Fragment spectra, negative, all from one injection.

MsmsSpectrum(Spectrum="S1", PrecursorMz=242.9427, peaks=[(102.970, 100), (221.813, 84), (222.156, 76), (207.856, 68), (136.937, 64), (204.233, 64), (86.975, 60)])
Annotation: Likely inorganic or metal-containing ion. A better scan would help confirm this. Retention time: 0.1 min. CE 15.

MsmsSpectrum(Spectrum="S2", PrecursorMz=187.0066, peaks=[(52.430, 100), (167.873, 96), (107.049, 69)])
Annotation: Losses from the precursor: SO3 to 107.049. The ion is C7H7O4S-. A better scan would help confirm this. Much of the strong signal is not assigned to this ion. Retention time: 0.1 min. CE 15.

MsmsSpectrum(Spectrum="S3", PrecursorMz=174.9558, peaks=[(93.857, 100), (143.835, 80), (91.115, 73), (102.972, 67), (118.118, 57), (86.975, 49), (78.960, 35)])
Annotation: Likely inorganic or metal-containing ion. A better scan would help confirm this. Retention time: 0.2 min. CE 15.

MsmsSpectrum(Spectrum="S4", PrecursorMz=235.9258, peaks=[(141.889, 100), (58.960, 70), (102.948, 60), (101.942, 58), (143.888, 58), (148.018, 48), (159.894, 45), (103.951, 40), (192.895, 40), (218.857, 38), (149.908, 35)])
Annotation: Likely inorganic or metal-containing ion. A better scan would help confirm this. Retention time: 0.3 min. CE 15.

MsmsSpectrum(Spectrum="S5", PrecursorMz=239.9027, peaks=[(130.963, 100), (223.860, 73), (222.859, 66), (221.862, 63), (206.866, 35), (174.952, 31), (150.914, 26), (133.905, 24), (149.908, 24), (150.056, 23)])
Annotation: Likely inorganic or metal-containing ion. A better scan would help confirm this. Retention time: 0.3 min. CE 15.

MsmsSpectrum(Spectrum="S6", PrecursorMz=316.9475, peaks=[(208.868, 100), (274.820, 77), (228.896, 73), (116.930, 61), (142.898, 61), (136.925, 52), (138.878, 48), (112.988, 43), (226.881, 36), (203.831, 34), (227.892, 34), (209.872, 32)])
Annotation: Likely inorganic or metal-containing ion. A better scan would help confirm this. Retention time: 0.5 min. CE 15.

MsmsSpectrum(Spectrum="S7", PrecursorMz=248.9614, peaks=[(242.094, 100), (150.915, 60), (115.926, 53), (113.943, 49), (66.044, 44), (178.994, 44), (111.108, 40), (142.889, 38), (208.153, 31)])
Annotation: Likely inorganic or metal-containing ion. A better scan would help confirm this. Retention time: 0.5 min. CE 15.

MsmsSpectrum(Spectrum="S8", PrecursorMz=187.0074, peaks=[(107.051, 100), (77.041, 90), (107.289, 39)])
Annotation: Losses from the precursor: SO3 to 107.051. Likely formula C7H8O4S ([M-H]-, ion C7H7O4S-). Retention time: 0.5 min. CE 15.
Structure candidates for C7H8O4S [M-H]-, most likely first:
p-Cresol sulfate, Cc1ccc(OS(=O)(=O)O)cc1 (0.13)
something else (0.87)

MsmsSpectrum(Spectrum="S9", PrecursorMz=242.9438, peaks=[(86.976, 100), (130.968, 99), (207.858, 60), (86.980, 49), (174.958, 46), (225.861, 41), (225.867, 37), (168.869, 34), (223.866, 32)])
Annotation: Likely inorganic or metal-containing ion. A better scan would help confirm this. Retention time: 0.5 min. CE 15.

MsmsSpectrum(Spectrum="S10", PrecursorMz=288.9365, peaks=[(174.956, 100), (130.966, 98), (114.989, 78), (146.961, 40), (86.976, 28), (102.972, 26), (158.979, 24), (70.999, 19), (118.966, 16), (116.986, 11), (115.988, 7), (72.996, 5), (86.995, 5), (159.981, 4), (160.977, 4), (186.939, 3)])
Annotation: Likely inorganic or metal-containing ion. Retention time: 0.6 min. CE 15.

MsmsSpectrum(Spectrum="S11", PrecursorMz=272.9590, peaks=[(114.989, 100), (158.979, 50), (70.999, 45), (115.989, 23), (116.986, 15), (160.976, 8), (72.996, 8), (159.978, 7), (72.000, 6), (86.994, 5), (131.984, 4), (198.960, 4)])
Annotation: Likely inorganic or metal-containing ion. A better scan would help confirm this. Retention time: 0.6 min. CE 15.

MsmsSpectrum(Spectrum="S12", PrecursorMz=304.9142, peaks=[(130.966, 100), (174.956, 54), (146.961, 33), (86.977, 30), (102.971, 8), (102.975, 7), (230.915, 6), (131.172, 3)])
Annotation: Likely inorganic or metal-containing ion. Retention time: 0.6 min. CE 15.

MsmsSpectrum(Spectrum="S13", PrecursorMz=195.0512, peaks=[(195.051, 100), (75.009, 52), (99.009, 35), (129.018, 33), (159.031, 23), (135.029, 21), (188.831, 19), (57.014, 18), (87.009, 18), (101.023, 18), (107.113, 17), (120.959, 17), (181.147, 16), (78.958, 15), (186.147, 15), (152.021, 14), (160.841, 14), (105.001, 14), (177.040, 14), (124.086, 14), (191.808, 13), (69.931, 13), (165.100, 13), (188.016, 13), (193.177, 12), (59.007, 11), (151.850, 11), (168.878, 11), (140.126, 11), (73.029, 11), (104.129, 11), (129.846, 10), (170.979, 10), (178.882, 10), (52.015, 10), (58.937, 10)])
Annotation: Losses from the precursor: H2O to 177.040, 2 H2O to 159.031, C2H4O2 to 135.029. The ion is C6H11O7-. Much of the strong signal is not assigned to this ion. Retention time: 0.7 min. CE 15.

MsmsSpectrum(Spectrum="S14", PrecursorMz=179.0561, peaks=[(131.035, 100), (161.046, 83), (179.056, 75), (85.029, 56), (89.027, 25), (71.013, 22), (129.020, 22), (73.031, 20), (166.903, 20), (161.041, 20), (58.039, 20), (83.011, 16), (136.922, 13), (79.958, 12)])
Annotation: Losses from the precursor: H2O to 161.046. Likely formula C6H12O6 ([M-H]-, ion C6H11O6-). Retention time: 0.7 min. CE 15.

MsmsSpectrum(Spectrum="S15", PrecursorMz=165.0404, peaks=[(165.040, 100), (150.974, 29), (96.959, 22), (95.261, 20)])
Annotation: The ion is C5H9O6-. A better scan would help confirm this. Retention time: 0.7 min. CE 15.

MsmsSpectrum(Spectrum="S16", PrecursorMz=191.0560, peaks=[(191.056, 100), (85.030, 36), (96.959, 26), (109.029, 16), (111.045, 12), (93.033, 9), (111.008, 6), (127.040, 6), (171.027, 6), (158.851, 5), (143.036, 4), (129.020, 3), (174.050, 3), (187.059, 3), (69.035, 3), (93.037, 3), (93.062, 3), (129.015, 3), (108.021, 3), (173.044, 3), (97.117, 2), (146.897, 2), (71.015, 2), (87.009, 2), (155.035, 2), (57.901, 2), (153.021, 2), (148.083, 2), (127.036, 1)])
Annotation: Losses from the precursor: CH2O2 + H2O to 127.040. Main product ions: 111.045 C6H7O2-, 111.008 C5H3O3-, 109.029 C6H5O2-, 85.030 C4H5O2-. Tentatively Quinic acid, O=C(O)C1(O)CC(O)C(O)C(O)C1 (C7H12O6, [M-H]-). Retention time: 0.8 min. CE 15.
Structure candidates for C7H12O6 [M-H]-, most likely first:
Quinic acid, O=C(O)C1(O)CC(O)C(O)C(O)C1 (0.56)
2,3,4,5-tetrahydroxycyclohexane-1-carboxylic acid, O=C(O)C1CC(O)C(O)C(O)C1O (0.06)
3,4,6-trihydroxy-6-methyloxane-2-carboxylic acid, CC1(O)CC(O)C(O)C(C(=O)O)O1 (0.05)
something else (0.33)

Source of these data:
MS platform: Waters SYNAPT G2-S
